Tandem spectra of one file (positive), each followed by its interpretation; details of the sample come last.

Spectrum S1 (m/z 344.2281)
89.0602 | 100 = C4H9O2+ (*CCOCCO) / 133.0860 | 71 / 327.2010 | 37 = C14H31O8+ (NH3 lost) / 193.0495 | 26 / 177.1120 | 19 = C8H17O4+ (*CCOCCOCCOCCO) / 123.0443 | 14 = C7H7O2+ / 181.0494 | 10 / 165.0546 | 10 = C9H9O3+ / 283.1752 | 8 = C12H27O7+ (*OCCOCCOCCOCCOCCOCCO) / 328.2047 | 7 / 182.0529 | 6 / 90.0635 | 6 / 134.0893 | 5 / 163.0389 | 5 / 327.0866 | 4 / 147.0441 | 4 = C9H7O2+ / 239.1487 | 4 / 87.0445 | 4 / 177.0546 | 3 / 284.1783 | 3 / 194.0532 | 3 / 139.0390 | 3
[M+NH4]+ of C14H30O8, probably heptaethylene glycol, OCCOCCOCCOCCOCCOCCOCCO. Estimated probability 0.80. RT = 1.8 min.
Chance of each structure for C14H30O8 [M+NH4]+: heptaethylene glycol, OCCOCCOCCOCCOCCOCCOCCO, p=80%; none of these, p=20%

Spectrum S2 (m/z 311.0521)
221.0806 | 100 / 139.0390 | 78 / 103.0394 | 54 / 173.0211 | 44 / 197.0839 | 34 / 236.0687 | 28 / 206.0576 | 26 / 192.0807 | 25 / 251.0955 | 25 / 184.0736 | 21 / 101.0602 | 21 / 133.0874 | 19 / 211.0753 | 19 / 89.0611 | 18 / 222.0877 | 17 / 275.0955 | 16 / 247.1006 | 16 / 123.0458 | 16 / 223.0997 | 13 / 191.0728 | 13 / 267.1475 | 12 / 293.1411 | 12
The ion is C15H12NaO6+. Another ion of the same compound would help confirm this. RT = 1.8 min

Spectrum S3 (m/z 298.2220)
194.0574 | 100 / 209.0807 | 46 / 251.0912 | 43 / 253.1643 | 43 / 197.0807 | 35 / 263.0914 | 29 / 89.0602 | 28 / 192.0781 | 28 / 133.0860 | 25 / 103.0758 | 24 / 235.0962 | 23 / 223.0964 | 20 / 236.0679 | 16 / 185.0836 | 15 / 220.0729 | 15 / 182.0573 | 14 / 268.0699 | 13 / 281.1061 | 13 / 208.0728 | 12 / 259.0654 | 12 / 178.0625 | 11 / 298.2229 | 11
The ion is C13H32NO6+. A better scan would help confirm this. Much of the strong signal is not assigned to this ion. RT = 1.8 min

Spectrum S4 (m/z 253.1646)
103.0757 | 100 = C5H11O2+ (*CCOCCOC) / 89.0602 | 75 = C4H9O2+ / 133.0860 | 36 / 147.1015 | 18 = C7H15O3+ (*CCOCCOCCOC) / 167.0726 | 13 / 253.1649 | 11 = C11H25O6+ (precursor) / 217.1098 | 9 / 99.0444 | 7 = C5H7O2+ / 235.1001 | 7 / 104.0790 | 7 / 95.0497 | 6 = C6H7O+ / 109.0651 | 5 = C7H9O+ / 143.0703 | 5 / 125.0598 | 5 = C7H9O2+ / 135.0821 | 4 / 123.0821 | 4 / 177.1148 | 4 / 177.0934 | 4 / 153.0929 | 4 / 97.0662 | 4 / 95.0869 | 4 / 237.1155 | 4
[M+H]+ of C11H24O6, probably 2,5,8,11,14-Pentaoxahexadecan-16-ol, COCCOCCOCCOCCOCCO. Estimated probability 0.80. RT = 1.8 min.
Chance of each structure for C11H24O6 [M+H]+: 2,5,8,11,14-Pentaoxahexadecan-16-ol, COCCOCCOCCOCCOCCO, p=80%; none of these, p=20%

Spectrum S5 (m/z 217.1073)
155.0703 | 100 = C8H11O3+ (C2H6O2 lost) / 217.1069 | 68 = C10H17O5+ (precursor) / 174.0551 | 28 / 111.0444 | 25 = C6H7O2+ / 200.1281 | 23 / 144.0808 | 19 / 200.0342 | 19 / 182.1175 | 15 / 183.1016 | 14 / 173.0809 | 14 = C8H13O4+ (C2H4O lost) / 83.0498 | 13 = C5H7O+ / 156.0737 | 12 / 146.0600 | 9 / 127.0755 | 8 = C7H11O2+ (C3H6O3 lost) / 83.0861 | 8 = C6H11+ / 129.0547 | 7 = C6H9O3+ (C4H8O2 lost) / 111.0808 | 7 = C7H11O+ / 199.0965 | 7 = C10H15O4+ (H2O lost) / 101.0601 | 7 = C5H9O2+ / 87.0446 | 6 = C4H7O2+ / 99.0445 | 5 = C5H7O2+ / 85.0654 | 5 = C5H9O+
[M+H]+ of C10H16O5; best candidate, uncertain: Lactone G (AA-DEG), O=C1CCCCC(=O)OCCOCCO1. A better scan would help confirm this. Estimated probability 0.58. RT = 1.8 min.
Chance of each structure for C10H16O5 [M+H]+: Lactone G (AA-DEG), O=C1CCCCC(=O)OCCOCCO1, p=58%; none of these, p=42%

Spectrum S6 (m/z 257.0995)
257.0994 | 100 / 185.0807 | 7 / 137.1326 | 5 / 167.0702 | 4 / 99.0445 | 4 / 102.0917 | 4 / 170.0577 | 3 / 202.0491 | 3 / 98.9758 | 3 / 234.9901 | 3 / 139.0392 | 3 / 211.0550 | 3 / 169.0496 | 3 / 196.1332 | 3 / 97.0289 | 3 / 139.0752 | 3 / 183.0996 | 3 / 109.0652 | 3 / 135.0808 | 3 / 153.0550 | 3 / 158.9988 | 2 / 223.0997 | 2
Ion formula probably C10H18NaO6+. Another ion of the same compound would help confirm this. RT = 1.8 min

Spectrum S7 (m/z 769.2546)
139.0389 | 100 = C7H7O3+ / 123.0442 | 50 = C7H7O2+ / 185.0808 | 49 = C9H13O4+ / 291.0861 | 43 = C15H15O6+ / 165.0546 | 22 = C9H9O3+ / 397.1470 | 15 / 147.0440 | 12 = C9H7O2+ / 292.0895 | 9 / 140.0424 | 8 / 207.0656 | 6 = C11H11O4+ / 153.0567 | 6 / 186.0842 | 6 / 151.0389 | 4 / 124.0492 | 4 / 209.0809 | 3 / 169.0496 | 3 / 166.0607 | 3 / 281.1064 | 3 / 227.0944 | 3 / 163.0413 | 3 / 273.0803 | 2 / 271.0857 | 2
Ion formula probably C35H45O19+. Estimated probability 0.67. RT = 1.8 min

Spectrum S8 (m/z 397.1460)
397.1459 | 100 = C17H26NaO9+ (precursor) / 167.0702 | 28 = C9H11O3+ / 235.0939 | 15 = C11H16NaO4+ / 234.0861 | 10 = C11H15NaO4+• / 200.1282 | 8 / 184.0738 | 5 = C9H12O4+• / 104.1074 | 4 / 185.0424 | 4 = C6H10NaO5+ / 185.0835 | 4 / 177.0702 | 4 = C14H9+ / 182.1204 | 3 / 345.1335 | 3 / 168.0763 | 2 / 236.1005 | 2 / 287.0850 | 2 / 219.0653 | 1 / 367.1414 | 1 / 381.1936 | 1 / 111.0219 | 1 / 153.0562 | 1 / 85.0295 | 1 / 201.1338 | 1
Ion C17H26NaO9+, likely [M+Na]+ of C17H26O9; structure open. A better scan would help confirm this. Estimated probability 0.84. RT = 1.8 min.
Chance of each structure for C17H26O9 [M+Na]+: Dihydrosyringin, COc1cc(CCCO)cc(OC)c1OC1OC(CO)C(O)C(O)C1O, p=33%; none of these, p=67%

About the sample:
Organism or sample type: Homo sapiens
Acquired on: Q Exactive
Study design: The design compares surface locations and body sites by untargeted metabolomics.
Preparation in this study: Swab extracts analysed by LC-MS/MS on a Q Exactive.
Material: skin swab
Dataset: MS Human habitat Group 3
Repository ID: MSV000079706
